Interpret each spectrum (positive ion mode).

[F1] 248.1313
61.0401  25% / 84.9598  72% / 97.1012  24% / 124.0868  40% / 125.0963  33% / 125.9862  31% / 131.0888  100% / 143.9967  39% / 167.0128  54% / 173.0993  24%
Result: Mass differences fit C2H5NO2 to 173.0993. Composition C11H22NO3S+; not identified further. This scan alone may not settle the call. It comes off at 218 s.

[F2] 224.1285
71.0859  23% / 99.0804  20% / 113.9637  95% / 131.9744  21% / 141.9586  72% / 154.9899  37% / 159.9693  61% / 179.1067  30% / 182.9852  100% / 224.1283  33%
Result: Mass differences fit CH3NO to 179.1067. Ion formula probably C12H18NO3+. This spectrum alone may not be enough to confirm it. Much of the strong signal is not assigned to this ion. It comes off at 232 s.

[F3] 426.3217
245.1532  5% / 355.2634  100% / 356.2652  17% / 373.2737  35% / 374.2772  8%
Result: Fragments: 373.2737 C24H37O3+, 355.2634 C24H35O2+. Tentatively cholic acid, CC(CCC(=O)O)C1CCC2C3C(O)CC4CC(O)CCC4(C)C3CC(O)C12C (C24H40O5, [M+NH4]+). It comes off at 254 s.
Ranked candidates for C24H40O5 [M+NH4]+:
cholic acid, CC(CCC(=O)O)C1CCC2C3C(O)CC4CC(O)CCC4(C)C3CC(O)C12C: 0.62
avicholic acid, CC(CCC(=O)O)C1C(O)CC2C3C(O)CC4CC(O)CCC4(C)C3CCC21C: 0.04
not listed: 0.34

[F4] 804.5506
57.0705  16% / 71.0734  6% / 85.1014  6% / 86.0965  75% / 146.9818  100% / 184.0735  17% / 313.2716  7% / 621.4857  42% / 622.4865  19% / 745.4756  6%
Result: Peaks explained: 146.9818 C2H5NaO4P+, 86.0965 C5H12N+. Ion C44H80NNaO8P+, likely [M+Na]+ of C44H80NO8P; structure open. It comes off at 309 s.

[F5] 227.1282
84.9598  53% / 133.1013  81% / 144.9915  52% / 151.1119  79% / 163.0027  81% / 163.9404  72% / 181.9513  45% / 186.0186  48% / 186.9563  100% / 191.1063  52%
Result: Mass differences fit 2 H2O to 191.1063. Fragments: 191.1063 C12H15O2+, 151.1119 C10H15O+, 133.1013 C10H13+. Ion formula probably C12H19O4+. Much of the strong signal is not assigned to this ion. It comes off at 180 s.

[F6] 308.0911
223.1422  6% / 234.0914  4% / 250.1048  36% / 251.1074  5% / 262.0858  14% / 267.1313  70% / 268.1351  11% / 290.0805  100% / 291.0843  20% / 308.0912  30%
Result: Mass differences fit H2O to 290.0805, CH2O2 to 262.0858. No confident formula. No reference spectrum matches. It comes off at 212 s.

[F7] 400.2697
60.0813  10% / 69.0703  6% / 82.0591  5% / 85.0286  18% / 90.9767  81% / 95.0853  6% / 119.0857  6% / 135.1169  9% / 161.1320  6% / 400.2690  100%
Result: Fragments: 161.1320 C12H17+, 135.1169 C10H15+, 85.0286 C4H5O2+, 60.0813 C3H10N+. Ion formula probably C21H38NO6+. It comes off at 203 s.

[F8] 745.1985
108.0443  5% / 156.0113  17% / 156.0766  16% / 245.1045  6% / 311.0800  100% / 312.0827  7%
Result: Fragments with one fitting formula: 156.0766 C6H10N3O2+, 108.0443 C6H6NO+. No confident formula. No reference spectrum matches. It comes off at 184 s.

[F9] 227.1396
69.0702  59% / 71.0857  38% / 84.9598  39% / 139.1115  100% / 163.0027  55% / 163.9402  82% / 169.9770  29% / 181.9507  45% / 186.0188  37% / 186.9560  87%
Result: Fragments: 139.1115 C9H15O+, 71.0857 C5H11+, 69.0702 C5H9+. Ion formula probably C11H19N2O3+. Much of the strong signal is not assigned to this ion. It comes off at 215 s.

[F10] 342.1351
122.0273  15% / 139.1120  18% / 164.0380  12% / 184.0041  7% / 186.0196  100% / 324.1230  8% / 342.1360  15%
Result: Fragments with one fitting formula: 139.1120 C9H15O+. Candidate ion formulas, none certain: C14H25NNaO5S+ (score 0.32, explains 81%). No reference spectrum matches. It comes off at 180 s.

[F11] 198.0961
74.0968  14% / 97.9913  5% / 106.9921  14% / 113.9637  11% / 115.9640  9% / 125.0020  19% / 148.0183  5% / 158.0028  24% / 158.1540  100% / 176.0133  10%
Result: Fragments with one fitting formula: 74.0968 C4H12N+. No confident formula. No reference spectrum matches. It comes off at 188 s.

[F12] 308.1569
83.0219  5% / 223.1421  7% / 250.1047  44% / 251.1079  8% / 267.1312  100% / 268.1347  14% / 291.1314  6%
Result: Candidate ion formulas, none certain: C13H23N3NaO4+ (score 0.23, explains 78%). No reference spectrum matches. It comes off at 215 s.

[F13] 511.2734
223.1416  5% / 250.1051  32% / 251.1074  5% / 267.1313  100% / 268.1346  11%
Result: Assigned ions: 250.1051 C11H17NNaO4+, 223.1416 C10H20N2NaO2+. Ion formula probably C22H40N4NaO8+. It comes off at 215 s.

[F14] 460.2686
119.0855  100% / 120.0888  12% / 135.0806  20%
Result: Fragments with one fitting formula: 135.0806 C9H11O+, 119.0855 C9H11+. No confident formula. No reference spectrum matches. It comes off at 287 s.

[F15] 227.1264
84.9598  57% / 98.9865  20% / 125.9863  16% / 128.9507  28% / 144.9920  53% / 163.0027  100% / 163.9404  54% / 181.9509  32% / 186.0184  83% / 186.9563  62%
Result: No confident formula. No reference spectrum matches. It comes off at 202 s.

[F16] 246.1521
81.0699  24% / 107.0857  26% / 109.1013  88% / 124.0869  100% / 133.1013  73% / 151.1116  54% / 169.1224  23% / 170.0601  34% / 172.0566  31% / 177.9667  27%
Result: Fragments with one fitting formula: 169.1224 C10H17O2+, 109.1013 C8H13+, 81.0699 C6H9+. No confident formula. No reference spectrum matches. It comes off at 180 s.

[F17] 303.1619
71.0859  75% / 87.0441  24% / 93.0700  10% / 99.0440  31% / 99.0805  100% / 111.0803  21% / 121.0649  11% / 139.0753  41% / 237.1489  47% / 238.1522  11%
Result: Candidate ion formulas, none certain: C15H27O4S+ (score 0.61, explains 86%). If right, neutral C15H26O4S, [M+H]+. Under C15H27O4S+: fragment formulas: 237.1489 C14H21O3+, 139.0753 C8H11O2+, 99.0805 C6H11O+, 71.0859 C5H11+. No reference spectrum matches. It comes off at 231 s.

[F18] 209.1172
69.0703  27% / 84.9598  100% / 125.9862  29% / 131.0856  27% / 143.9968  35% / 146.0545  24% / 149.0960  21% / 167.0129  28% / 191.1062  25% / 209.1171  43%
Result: Mass differences fit H2O to 191.1062, C2H4O2 to 149.0960. Peaks explained: 191.1062 C12H15O2+, 149.0960 C10H13O+, 131.0856 C10H11+, 69.0703 C5H9+. Composition C12H17O3+; not identified further. Much of the strong signal is not assigned to this ion. It comes off at 191 s.

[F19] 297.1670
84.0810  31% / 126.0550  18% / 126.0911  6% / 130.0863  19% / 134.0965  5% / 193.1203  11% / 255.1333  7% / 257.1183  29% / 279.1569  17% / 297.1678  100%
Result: Mass differences fit H2O to 279.1569. Fragments with one fitting formula: 134.0965 C9H12N+, 130.0863 C6H12NO2+, 84.0810 C5H10N+. Commonly read as 84.0810 (lysine or pipecolate immonium), though other structures fit. No confident formula. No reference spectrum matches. It comes off at 186 s.

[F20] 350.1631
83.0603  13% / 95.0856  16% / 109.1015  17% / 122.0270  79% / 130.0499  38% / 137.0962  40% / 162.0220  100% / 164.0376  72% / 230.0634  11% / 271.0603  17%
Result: Assigned ions: 162.0220 C5H8NO3S+, 122.0270 C3H8NO2S+. Ion formula probably C15H28NO6S+. It comes off at 200 s.

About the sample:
Sample origin: Rattus norvegicus
Mass spectrometer: Q Exactive
Preparation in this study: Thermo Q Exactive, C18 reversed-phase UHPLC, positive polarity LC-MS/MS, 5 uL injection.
Method: C18 RP-UHPLC, Q Exactive, positive mode
Material: urine
